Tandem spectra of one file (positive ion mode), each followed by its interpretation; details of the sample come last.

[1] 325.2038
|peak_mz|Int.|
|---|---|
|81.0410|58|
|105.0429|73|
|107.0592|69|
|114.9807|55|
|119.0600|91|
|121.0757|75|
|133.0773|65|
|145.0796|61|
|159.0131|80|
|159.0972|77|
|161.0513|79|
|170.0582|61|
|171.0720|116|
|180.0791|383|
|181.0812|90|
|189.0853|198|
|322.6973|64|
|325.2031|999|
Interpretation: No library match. No formula scored well. Low-mass fragments fit 119.0600 C7H7N2+. RT 338 s.

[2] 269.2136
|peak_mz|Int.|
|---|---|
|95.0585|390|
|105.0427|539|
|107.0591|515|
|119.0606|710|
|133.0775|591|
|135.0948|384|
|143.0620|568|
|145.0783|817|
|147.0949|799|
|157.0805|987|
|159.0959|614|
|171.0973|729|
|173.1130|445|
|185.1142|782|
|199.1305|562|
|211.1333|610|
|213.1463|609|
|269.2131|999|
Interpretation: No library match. No formula scored well. RT 352 s.

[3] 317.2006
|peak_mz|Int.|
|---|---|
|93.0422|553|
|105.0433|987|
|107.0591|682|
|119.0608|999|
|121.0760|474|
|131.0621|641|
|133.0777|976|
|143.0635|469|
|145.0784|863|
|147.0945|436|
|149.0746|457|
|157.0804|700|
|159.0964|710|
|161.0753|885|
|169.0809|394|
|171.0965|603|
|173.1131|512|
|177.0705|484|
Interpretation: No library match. No formula scored well. Low-mass fragments fit 119.0608 C7H7N2+. RT 350 s.

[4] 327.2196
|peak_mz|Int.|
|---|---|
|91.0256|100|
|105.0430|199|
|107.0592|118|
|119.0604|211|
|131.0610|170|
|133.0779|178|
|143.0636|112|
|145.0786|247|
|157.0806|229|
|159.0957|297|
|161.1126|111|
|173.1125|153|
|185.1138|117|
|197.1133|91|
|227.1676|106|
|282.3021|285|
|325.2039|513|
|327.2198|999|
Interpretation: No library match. No formula scored well. Low-mass fragments fit 119.0604 C7H7N2+. RT 352 s.

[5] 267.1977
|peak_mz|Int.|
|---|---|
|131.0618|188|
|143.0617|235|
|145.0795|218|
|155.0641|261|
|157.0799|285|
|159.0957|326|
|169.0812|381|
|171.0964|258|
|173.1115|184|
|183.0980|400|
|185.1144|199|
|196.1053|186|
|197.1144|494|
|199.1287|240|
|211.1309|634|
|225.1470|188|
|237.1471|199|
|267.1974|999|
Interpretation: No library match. No formula scored well. RT 341 s.

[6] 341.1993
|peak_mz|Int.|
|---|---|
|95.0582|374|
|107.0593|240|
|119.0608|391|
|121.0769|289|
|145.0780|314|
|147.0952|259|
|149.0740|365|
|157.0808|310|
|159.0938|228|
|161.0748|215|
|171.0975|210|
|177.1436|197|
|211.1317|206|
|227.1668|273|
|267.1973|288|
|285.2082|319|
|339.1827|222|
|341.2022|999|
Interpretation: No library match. No formula scored well. Precursor loses C2H2O3 to 267.1973. Low-mass fragments fit 119.0608 C7H7N2+. RT 356 s.

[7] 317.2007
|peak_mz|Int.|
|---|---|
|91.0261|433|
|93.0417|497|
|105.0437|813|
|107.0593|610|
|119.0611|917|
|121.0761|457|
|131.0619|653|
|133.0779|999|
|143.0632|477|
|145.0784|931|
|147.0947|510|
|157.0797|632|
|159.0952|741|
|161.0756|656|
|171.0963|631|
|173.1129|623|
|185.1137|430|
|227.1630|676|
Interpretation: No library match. No formula scored well. RT 347 s.

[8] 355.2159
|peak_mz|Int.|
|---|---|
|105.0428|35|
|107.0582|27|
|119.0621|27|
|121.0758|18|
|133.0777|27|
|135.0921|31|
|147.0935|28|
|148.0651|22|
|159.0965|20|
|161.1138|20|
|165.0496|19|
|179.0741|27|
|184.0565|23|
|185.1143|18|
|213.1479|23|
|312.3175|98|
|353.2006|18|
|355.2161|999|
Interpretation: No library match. No formula scored well. Low-mass fragments fit 135.0921 C8H11N2+. RT 362 s.

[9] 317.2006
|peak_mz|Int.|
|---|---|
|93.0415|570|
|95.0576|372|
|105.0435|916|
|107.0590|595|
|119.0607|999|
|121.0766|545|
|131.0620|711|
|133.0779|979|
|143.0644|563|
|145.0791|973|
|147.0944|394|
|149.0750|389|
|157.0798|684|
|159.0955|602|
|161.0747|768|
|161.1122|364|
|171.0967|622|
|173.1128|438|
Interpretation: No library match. No formula scored well. Low-mass fragments fit 119.0607 C7H7N2+. RT 355 s.

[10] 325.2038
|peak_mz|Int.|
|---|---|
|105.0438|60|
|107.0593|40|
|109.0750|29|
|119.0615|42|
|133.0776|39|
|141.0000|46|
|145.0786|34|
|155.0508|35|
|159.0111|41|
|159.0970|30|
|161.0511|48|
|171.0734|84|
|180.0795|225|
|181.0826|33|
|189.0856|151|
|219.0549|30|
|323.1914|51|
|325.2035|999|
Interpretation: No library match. No formula scored well. RT 339 s.

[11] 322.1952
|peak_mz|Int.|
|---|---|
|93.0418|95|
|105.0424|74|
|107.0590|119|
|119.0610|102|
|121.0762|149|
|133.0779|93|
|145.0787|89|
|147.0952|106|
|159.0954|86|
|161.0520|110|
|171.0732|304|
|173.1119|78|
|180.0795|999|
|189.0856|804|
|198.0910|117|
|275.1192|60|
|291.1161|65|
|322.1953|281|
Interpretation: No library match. No formula scored well. RT 341 s.

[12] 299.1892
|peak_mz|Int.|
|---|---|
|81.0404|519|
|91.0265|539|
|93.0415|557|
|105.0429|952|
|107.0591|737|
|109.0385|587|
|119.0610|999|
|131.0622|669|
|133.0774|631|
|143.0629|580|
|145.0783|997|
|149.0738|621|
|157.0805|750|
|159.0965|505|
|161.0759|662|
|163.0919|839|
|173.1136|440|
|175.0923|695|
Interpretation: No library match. No formula scored well. RT 346 s.

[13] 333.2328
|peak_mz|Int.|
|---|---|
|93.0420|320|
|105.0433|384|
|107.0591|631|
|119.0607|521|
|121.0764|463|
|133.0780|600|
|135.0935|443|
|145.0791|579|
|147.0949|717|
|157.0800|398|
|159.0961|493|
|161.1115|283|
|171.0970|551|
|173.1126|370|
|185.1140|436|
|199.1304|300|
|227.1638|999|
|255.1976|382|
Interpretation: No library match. No formula scored well. Low-mass fragments fit 119.0607 C7H7N2+. RT 364 s.

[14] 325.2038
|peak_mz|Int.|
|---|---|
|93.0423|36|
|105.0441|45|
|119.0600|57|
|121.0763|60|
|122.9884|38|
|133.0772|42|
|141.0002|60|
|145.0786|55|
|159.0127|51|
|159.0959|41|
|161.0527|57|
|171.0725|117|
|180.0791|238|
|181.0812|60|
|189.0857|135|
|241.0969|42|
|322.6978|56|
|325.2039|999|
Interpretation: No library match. No formula scored well. Low-mass fragments fit 119.0600 C7H7N2+. RT 334 s.

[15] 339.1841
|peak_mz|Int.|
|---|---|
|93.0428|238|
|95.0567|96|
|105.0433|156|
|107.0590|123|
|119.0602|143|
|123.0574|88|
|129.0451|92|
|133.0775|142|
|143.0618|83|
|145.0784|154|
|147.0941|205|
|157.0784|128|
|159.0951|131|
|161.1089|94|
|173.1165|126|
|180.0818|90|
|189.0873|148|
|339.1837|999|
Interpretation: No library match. No formula scored well. Low-mass fragments fit 129.0451 C8H5N2+, 119.0602 C7H7N2+. RT 344 s.

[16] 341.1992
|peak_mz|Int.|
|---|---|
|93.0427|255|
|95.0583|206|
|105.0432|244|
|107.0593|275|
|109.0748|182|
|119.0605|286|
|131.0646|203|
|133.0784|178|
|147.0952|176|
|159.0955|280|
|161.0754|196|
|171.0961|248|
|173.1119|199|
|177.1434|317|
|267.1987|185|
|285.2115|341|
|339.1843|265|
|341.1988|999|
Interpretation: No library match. No formula scored well. Precursor loses C2H2O3 to 267.1987. Low-mass fragments fit 119.0605 C7H7N2+. RT 349 s.

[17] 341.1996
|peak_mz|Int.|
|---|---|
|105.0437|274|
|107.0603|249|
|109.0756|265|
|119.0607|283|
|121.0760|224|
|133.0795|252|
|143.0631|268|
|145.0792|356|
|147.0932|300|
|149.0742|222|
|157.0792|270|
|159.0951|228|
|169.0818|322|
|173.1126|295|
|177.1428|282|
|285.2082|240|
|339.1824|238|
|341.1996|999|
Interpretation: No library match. No formula scored well. Low-mass fragments fit 119.0607 C7H7N2+, 109.0756 C6H9N2+, 107.0603 C6H7N2+. RT 357 s.

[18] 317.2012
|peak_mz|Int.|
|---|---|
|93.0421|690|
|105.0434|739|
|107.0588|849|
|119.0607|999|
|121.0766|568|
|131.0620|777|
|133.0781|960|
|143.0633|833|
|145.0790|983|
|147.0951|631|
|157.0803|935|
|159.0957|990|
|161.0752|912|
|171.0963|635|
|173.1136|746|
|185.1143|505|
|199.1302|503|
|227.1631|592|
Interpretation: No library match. No formula scored well. Low-mass fragments fit 119.0607 C7H7N2+. RT 349 s.

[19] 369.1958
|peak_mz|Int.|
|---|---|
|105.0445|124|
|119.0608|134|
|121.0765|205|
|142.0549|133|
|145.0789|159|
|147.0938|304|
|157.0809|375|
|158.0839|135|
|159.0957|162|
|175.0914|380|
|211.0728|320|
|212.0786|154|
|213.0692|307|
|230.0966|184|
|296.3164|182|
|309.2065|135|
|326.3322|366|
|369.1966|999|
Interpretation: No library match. No formula scored well. Low-mass fragments fit 119.0608 C7H7N2+, 105.0445 C6H5N2+. RT 360 s.

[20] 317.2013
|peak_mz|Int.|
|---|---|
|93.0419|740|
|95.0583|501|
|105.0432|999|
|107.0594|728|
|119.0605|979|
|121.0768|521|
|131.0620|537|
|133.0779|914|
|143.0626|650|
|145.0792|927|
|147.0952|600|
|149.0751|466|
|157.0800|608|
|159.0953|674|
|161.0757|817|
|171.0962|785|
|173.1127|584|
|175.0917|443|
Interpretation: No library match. No formula scored well. Low-mass fragments fit 119.0605 C7H7N2+. RT 360 s.

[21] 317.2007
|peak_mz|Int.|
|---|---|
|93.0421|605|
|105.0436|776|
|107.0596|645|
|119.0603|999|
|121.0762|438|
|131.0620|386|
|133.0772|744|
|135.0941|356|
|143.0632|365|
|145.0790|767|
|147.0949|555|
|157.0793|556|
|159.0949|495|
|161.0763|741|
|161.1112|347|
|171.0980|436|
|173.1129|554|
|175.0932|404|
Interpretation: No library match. No formula scored well. Low-mass fragments fit 119.0603 C7H7N2+. RT 354 s.

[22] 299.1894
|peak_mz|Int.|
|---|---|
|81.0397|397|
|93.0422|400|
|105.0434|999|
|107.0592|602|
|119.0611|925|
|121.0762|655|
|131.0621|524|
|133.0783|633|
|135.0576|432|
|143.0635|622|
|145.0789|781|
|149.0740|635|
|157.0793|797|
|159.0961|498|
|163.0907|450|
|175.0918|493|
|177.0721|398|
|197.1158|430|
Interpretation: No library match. No formula scored well. RT 361 s.

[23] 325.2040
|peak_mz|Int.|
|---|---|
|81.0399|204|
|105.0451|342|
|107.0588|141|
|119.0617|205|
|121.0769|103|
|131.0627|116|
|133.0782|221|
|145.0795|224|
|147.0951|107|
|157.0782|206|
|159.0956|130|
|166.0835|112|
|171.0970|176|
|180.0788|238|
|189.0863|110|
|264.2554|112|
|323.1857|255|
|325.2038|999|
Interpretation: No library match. No formula scored well. Low-mass fragments fit 105.0451 C6H5N2+. RT 358 s.

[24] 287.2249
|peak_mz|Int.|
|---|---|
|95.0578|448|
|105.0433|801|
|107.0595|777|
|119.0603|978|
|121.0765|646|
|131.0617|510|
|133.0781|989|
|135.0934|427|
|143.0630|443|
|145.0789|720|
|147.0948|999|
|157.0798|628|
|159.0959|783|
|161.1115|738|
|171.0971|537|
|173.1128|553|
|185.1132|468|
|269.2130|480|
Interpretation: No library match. No formula scored well. Precursor loses H2O to 269.2130. Low-mass fragments fit 119.0603 C7H7N2+. RT 352 s.

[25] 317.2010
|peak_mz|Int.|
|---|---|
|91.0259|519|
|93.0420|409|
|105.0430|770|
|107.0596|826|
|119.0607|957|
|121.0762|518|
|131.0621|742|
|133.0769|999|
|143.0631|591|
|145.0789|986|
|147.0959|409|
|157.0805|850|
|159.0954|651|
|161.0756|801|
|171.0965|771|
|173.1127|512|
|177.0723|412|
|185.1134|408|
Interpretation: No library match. No formula scored well. Low-mass fragments fit 119.0607 C7H7N2+. RT 345 s.

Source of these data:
Species: Lobophytum sp.
Acquired on: maXis
Material: soft coral extract
Data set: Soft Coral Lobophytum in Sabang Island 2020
